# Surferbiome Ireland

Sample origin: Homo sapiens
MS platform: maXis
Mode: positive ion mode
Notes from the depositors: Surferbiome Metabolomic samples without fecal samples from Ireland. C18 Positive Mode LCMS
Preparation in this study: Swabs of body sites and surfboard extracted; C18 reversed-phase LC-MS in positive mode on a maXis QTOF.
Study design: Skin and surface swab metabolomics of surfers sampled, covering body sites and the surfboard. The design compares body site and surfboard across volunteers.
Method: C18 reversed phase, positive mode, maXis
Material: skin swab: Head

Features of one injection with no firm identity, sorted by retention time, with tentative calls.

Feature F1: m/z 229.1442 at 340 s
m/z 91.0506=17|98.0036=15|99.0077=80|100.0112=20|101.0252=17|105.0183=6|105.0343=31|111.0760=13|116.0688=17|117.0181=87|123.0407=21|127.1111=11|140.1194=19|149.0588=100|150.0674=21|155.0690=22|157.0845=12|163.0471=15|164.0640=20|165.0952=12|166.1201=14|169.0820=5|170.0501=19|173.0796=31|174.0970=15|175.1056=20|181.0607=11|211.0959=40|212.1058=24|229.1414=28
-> Ion formula probably C12H21O4+.

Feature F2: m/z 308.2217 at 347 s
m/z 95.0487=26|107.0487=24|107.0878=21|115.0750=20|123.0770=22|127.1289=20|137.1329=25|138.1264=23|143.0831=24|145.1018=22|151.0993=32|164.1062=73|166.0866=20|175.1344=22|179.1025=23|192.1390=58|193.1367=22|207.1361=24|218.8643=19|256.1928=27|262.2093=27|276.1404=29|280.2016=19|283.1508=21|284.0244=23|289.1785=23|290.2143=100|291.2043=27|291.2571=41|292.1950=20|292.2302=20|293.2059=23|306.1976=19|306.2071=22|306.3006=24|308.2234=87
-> Ion formula probably C18H30NO3+.

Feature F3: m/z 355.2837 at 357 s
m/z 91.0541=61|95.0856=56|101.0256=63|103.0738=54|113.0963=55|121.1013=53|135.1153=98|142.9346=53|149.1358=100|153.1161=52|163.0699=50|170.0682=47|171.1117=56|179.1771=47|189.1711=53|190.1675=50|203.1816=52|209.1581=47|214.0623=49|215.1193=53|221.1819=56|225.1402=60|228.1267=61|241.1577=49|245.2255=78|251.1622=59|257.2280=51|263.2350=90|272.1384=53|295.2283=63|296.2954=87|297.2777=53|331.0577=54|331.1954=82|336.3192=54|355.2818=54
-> Ion formula probably C21H39O4+. A better scan would help confirm this. Much of the strong signal is not assigned to this ion.
